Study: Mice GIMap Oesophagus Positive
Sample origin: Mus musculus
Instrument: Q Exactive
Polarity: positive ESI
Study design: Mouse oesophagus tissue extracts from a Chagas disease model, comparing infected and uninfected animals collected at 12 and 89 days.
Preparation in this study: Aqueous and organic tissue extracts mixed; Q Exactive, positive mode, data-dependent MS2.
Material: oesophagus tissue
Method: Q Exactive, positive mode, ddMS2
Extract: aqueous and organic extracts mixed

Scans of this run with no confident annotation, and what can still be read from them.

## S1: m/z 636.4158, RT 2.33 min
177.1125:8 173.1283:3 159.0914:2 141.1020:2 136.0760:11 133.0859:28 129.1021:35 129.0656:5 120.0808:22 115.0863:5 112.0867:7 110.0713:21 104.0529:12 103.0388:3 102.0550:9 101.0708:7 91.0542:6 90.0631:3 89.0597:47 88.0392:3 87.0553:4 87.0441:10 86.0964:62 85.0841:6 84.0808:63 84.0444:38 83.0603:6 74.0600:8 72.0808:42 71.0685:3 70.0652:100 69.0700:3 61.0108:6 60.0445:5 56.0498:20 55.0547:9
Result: Ion formula probably C28H62NO14+. The call may need more than this one scan.
Assigned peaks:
m/z 177.1125 C8H17O4+
m/z 133.0859 C6H13O3+
m/z 91.0542 C7H7+
m/z 89.0597 C4H9O2+
m/z 87.0441 C4H7O2+
m/z 55.0547 C4H7+

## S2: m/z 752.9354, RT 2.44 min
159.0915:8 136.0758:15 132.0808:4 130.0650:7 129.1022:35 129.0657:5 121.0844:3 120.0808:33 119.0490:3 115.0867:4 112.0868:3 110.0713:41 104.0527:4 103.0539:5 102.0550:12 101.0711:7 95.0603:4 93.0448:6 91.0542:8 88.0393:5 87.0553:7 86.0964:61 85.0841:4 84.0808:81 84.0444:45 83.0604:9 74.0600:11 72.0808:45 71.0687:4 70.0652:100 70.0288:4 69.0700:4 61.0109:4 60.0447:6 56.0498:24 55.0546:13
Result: Low-mass fragments fit 159.0915 C10H11N2+, 136.0758 C8H10NO+, 130.0650 C9H8N+, 129.1022 C6H13N2O+, 120.0808 C8H10N+, 110.0713 C5H8N3+, 102.0550 C4H8NO2+, 101.0711 C4H9N2O+, 93.0448 C5H5N2+, 91.0542 C7H7+, 88.0393 C3H6NO2+, 87.0553 C3H7N2O+, 86.0964 C5H12N+, 84.0808 C5H10N+, 84.0444 C4H6NO+, 83.0604 C4H7N2+, 74.0600 C3H8NO+, 72.0808 C4H10N+, 70.0652 C4H8N+, 60.0447 C2H6NO+, 56.0498 C3H6N+, 55.0546 C4H7+. Often a marker: 120.0808 (phenylalanine immonium), 110.0713 (histidine immonium), 86.0964 (leucine or isoleucine immonium); isomers are possible. Formula: undetermined. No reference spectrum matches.

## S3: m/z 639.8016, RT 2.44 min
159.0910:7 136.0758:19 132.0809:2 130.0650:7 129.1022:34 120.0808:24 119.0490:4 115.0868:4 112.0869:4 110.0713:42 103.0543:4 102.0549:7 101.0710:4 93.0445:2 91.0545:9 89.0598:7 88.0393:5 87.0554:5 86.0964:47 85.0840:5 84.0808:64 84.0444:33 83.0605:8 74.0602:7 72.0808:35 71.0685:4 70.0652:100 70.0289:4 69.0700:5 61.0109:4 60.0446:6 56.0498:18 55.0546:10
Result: Low-mass fragments fit 136.0758 C8H10NO+, 130.0650 C9H8N+, 129.1022 C6H13N2O+, 120.0808 C8H10N+, 110.0713 C5H8N3+, 102.0549 C4H8NO2+, 91.0545 C7H7+, 89.0598 C4H9O2+, 87.0554 C3H7N2O+, 86.0964 C5H12N+, 84.0808 C5H10N+, 84.0444 C4H6NO+, 83.0605 C4H7N2+, 74.0602 C3H8NO+, 72.0808 C4H10N+, 70.0652 C4H8N+, 60.0446 C2H6NO+, 56.0498 C3H6N+, 55.0546 C4H7+. Often a marker: 136.0758 (tyrosine immonium), 120.0808 (phenylalanine immonium), 110.0713 (histidine immonium); isomers are possible. Formula: undetermined. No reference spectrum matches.

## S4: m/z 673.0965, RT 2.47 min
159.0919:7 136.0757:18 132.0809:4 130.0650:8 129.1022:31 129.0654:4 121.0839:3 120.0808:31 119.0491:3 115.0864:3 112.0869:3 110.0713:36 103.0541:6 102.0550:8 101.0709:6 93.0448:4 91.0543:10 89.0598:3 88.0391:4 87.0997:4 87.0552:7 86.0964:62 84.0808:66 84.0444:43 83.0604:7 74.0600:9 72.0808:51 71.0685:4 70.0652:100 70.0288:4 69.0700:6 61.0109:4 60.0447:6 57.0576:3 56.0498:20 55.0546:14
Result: Low-mass fragments fit 159.0919 C10H11N2+, 136.0757 C8H10NO+, 130.0650 C9H8N+, 129.1022 C6H13N2O+, 120.0808 C8H10N+, 110.0713 C5H8N3+, 103.0541 C8H7+, 102.0550 C4H8NO2+, 101.0709 C4H9N2O+, 91.0543 C7H7+, 87.0552 C3H7N2O+, 86.0964 C5H12N+, 84.0808 C5H10N+, 84.0444 C4H6NO+, 83.0604 C4H7N2+, 74.0600 C3H8NO+, 72.0808 C4H10N+, 70.0652 C4H8N+, 69.0700 C5H9+, 60.0447 C2H6NO+, 56.0498 C3H6N+, 55.0546 C4H7+. Often a marker: 136.0757 (tyrosine immonium), 120.0808 (phenylalanine immonium), 110.0713 (histidine immonium); isomers are possible. Formula: undetermined. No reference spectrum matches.

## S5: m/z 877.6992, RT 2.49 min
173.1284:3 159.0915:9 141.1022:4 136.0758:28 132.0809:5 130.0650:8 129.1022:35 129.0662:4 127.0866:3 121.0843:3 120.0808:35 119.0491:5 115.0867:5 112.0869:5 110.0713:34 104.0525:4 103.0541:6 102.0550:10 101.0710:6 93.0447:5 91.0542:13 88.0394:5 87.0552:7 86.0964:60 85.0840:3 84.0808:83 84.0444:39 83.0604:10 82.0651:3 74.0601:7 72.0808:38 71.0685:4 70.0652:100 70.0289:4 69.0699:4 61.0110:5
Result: Low-mass fragments fit 159.0915 C10H11N2+, 136.0758 C8H10NO+, 132.0809 C9H10N+, 130.0650 C9H8N+, 129.1022 C6H13N2O+, 120.0808 C8H10N+, 110.0713 C5H8N3+, 103.0541 C8H7+, 102.0550 C4H8NO2+, 101.0710 C4H9N2O+, 93.0447 C5H5N2+, 91.0542 C7H7+, 87.0552 C3H7N2O+, 86.0964 C5H12N+, 84.0808 C5H10N+, 84.0444 C4H6NO+, 83.0604 C4H7N2+, 74.0601 C3H8NO+, 72.0808 C4H10N+, 70.0652 C4H8N+. Often a marker: 136.0758 (tyrosine immonium), 120.0808 (phenylalanine immonium), 110.0713 (histidine immonium); isomers are possible. Formula: undetermined. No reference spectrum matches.

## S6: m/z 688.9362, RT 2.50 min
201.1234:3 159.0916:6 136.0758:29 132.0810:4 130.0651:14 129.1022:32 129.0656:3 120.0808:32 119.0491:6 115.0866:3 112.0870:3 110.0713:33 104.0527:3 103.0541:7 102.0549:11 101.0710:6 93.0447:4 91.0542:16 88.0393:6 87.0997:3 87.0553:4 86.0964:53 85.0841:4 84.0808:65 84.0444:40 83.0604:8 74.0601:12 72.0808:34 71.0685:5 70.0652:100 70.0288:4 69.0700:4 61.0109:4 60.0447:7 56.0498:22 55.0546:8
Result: Low-mass fragments fit 159.0916 C10H11N2+, 136.0758 C8H10NO+, 130.0651 C9H8N+, 129.1022 C6H13N2O+, 120.0808 C8H10N+, 110.0713 C5H8N3+, 103.0541 C8H7+, 102.0549 C4H8NO2+, 101.0710 C4H9N2O+, 91.0542 C7H7+, 88.0393 C3H6NO2+, 86.0964 C5H12N+, 84.0808 C5H10N+, 84.0444 C4H6NO+, 83.0604 C4H7N2+, 74.0601 C3H8NO+, 72.0808 C4H10N+, 70.0652 C4H8N+, 60.0447 C2H6NO+, 56.0498 C3H6N+, 55.0546 C4H7+. Often a marker: 136.0758 (tyrosine immonium), 120.0808 (phenylalanine immonium), 110.0713 (histidine immonium); isomers are possible. Formula: undetermined. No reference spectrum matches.

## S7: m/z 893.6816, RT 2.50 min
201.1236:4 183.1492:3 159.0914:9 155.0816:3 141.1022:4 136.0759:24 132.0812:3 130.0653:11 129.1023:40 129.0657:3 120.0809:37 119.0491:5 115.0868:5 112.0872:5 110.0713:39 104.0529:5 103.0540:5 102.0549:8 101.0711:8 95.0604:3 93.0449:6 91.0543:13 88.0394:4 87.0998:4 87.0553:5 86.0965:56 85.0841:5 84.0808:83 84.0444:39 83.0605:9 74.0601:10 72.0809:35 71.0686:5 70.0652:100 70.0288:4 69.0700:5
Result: Low-mass fragments fit 159.0914 C10H11N2+, 136.0759 C8H10NO+, 130.0653 C9H8N+, 129.1023 C6H13N2O+, 120.0809 C8H10N+, 110.0713 C5H8N3+, 102.0549 C4H8NO2+, 101.0711 C4H9N2O+, 93.0449 C5H5N2+, 91.0543 C7H7+, 87.0553 C3H7N2O+, 86.0965 C5H12N+, 84.0808 C5H10N+, 84.0444 C4H6NO+, 83.0605 C4H7N2+, 74.0601 C3H8NO+, 72.0809 C4H10N+, 70.0652 C4H8N+. Often a marker: 136.0759 (tyrosine immonium), 120.0809 (phenylalanine immonium), 110.0713 (histidine immonium); isomers are possible. Formula: undetermined. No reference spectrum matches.

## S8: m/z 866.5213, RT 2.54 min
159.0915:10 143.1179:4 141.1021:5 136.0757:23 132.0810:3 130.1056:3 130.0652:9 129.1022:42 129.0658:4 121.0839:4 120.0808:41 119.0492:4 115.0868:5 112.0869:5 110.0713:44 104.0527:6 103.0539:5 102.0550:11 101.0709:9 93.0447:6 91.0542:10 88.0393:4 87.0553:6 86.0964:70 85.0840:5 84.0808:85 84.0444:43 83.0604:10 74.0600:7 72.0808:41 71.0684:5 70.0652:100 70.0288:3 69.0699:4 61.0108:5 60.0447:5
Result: Low-mass fragments fit 159.0915 C10H11N2+, 136.0757 C8H10NO+, 130.0652 C9H8N+, 129.1022 C6H13N2O+, 120.0808 C8H10N+, 115.0868 C5H11N2O+, 110.0713 C5H8N3+, 103.0539 C8H7+, 102.0550 C4H8NO2+, 101.0709 C4H9N2O+, 93.0447 C5H5N2+, 91.0542 C7H7+, 87.0553 C3H7N2O+, 86.0964 C5H12N+, 84.0808 C5H10N+, 84.0444 C4H6NO+, 83.0604 C4H7N2+, 74.0600 C3H8NO+, 72.0808 C4H10N+, 70.0652 C4H8N+, 60.0447 C2H6NO+. Often a marker: 136.0757 (tyrosine immonium), 120.0808 (phenylalanine immonium), 110.0713 (histidine immonium); isomers are possible. Formula: undetermined. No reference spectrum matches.

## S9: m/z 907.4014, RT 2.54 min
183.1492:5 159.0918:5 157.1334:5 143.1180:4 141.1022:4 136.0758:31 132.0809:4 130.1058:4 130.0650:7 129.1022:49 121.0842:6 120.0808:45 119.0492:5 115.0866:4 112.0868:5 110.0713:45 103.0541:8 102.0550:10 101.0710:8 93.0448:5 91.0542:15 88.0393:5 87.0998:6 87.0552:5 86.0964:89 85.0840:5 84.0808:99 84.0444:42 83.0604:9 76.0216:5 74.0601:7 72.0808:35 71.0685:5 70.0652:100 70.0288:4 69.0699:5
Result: Low-mass fragments fit 159.0918 C10H11N2+, 136.0758 C8H10NO+, 130.0650 C9H8N+, 129.1022 C6H13N2O+, 120.0808 C8H10N+, 110.0713 C5H8N3+, 103.0541 C8H7+, 102.0550 C4H8NO2+, 101.0710 C4H9N2O+, 93.0448 C5H5N2+, 91.0542 C7H7+, 87.0552 C3H7N2O+, 86.0964 C5H12N+, 84.0808 C5H10N+, 84.0444 C4H6NO+, 83.0604 C4H7N2+, 74.0601 C3H8NO+, 72.0808 C4H10N+, 70.0652 C4H8N+, 69.0699 C5H9+. Often a marker: 136.0758 (tyrosine immonium), 120.0808 (phenylalanine immonium), 110.0713 (histidine immonium); isomers are possible. Formula: undetermined. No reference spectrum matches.

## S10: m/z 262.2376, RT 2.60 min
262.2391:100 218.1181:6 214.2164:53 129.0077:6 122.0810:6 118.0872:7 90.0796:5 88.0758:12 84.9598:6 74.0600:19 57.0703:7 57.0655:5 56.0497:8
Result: Tentatively N,N-bis(2-hydroxyethyl)decan-1-amine oxide, CCCCCCCCCC[N+]([O-])(CCO)CCO or a related isomer (C14H31NO3, [M+H]+).
Chance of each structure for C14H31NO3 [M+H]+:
N,N-bis(2-hydroxyethyl)decan-1-amine oxide, CCCCCCCCCC[N+]([O-])(CCO)CCO: 0.62
none of these: 0.38
Assigned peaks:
m/z 262.2391 precursor
m/z 214.2164 C13H28NO+ (loss of CH4O2)
m/z 122.0810 C4H12NO3+
m/z 118.0872 C5H12NO2+
m/z 88.0758 C4H10NO+
m/z 74.0600 C3H8NO+
m/z 57.0703 C4H9+
m/z 56.0497 C3H6N+

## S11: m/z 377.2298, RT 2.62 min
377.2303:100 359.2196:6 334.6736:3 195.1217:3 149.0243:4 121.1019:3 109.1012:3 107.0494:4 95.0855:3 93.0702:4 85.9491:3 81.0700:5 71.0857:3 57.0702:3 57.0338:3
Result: Ion formula probably C20H34NaO5+.
Chance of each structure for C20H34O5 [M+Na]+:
Prostaglandin H1, CCCCCC(O)C=CC1C2CC(OO2)C1CCCCCCC(=O)O: 0.04
PGD1, CCCCCC(O)C=CC1C(=O)CC(O)C1CCCCCCC(=O)O: 0.04
alprostadil, CCCCCC(O)C=CC1C(O)CC(=O)C1CCCCCCC(=O)O: 0.04
none of these: 0.88
Assigned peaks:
m/z 377.2303 precursor
m/z 359.2196 C20H32NaO4+ (loss of H2O)
m/z 195.1217 C8H19O5+
m/z 121.1019 C9H13+
m/z 109.1012 C8H13+
m/z 107.0494 C7H7O+
m/z 95.0855 C7H11+
m/z 93.0702 C7H9+
m/z 81.0700 C6H9+
m/z 71.0857 C5H11+
m/z 57.0702 C4H9+
m/z 57.0338 C3H5O+

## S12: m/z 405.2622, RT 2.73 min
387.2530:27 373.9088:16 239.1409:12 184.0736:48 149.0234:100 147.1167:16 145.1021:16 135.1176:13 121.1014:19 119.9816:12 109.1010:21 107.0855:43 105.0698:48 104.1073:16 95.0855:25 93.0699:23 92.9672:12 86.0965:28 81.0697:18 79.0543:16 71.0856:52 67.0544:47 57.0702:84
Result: Low-mass fragments fit 147.1167 C11H15+, 121.1014 C9H13+, 109.1010 C8H13+, 107.0855 C8H11+, 105.0698 C8H9+, 104.1073 C5H14NO+, 95.0855 C7H11+, 93.0699 C7H9+, 86.0965 C5H12N+, 81.0697 C6H9+, 79.0543 C6H7+, 71.0856 C5H11+, 67.0544 C5H7+, 57.0702 C4H9+. Often a marker: 104.1073 (choline); isomers are possible. Formula: undetermined. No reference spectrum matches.

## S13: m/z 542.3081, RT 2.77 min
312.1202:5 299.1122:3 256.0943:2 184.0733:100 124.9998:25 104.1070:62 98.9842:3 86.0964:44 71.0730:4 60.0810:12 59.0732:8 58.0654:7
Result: Tentatively the lipid PC 16:0;O2 (C24H48NO10P, [M+H]+).
Assigned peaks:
m/z 312.1202 C11H23NO7P+
m/z 184.0733 C5H15NO4P+
m/z 124.9998 C2H6O4P+
m/z 104.1070 C5H14NO+
m/z 86.0964 C5H12N+
m/z 60.0810 C3H10N+
m/z 58.0654 C3H8N+

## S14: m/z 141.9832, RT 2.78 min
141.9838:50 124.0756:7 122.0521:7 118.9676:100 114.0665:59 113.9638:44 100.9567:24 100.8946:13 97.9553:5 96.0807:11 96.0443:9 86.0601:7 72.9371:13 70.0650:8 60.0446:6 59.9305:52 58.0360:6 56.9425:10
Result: Reads as inorganic or metal-containing ion. A better scan would help confirm this.

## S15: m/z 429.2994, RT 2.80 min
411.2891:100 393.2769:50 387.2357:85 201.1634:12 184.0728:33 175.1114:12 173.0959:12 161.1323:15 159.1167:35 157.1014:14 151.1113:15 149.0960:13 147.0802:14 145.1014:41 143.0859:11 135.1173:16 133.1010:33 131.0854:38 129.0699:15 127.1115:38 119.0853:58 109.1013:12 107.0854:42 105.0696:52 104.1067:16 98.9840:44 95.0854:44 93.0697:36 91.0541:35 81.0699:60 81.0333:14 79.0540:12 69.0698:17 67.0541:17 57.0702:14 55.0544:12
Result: Losses from the precursor: H2O to 411.2891. Low-mass fragments fit 161.1323 C12H17+, 159.1167 C12H15+, 157.1014 C12H13+, 151.1113 C10H15O+, 149.0960 C10H13O+, 145.1014 C11H13+, 143.0859 C11H11+, 135.1173 C10H15+, 133.1010 C10H13+, 131.0854 C10H11+, 129.0699 C10H9+, 127.1115 C8H15O+, 119.0853 C9H11+, 109.1013 C8H13+, 107.0854 C8H11+, 105.0696 C8H9+, 104.1067 C5H14NO+, 95.0854 C7H11+, 93.0697 C7H9+, 91.0541 C7H7+, 81.0699 C6H9+, 81.0333 C5H5O+, 79.0540 C6H7+, 69.0698 C5H9+, 67.0541 C5H7+, 57.0702 C4H9+, 55.0544 C4H7+. Often a marker: 104.1067 (choline), 91.0541 (benzyl or tropylium); isomers are possible. Formula: undetermined. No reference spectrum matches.

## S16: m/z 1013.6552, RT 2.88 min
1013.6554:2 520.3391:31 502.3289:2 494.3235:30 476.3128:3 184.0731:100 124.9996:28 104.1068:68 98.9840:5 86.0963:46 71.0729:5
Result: Likely the lipid LPC 16:0 (C24H50NO7P, [2M+Na]+). This ion alone may not settle the call.
Assigned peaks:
m/z 1013.6554 precursor
m/z 104.1068 C5H14NO+
m/z 86.0963 C5H12N+
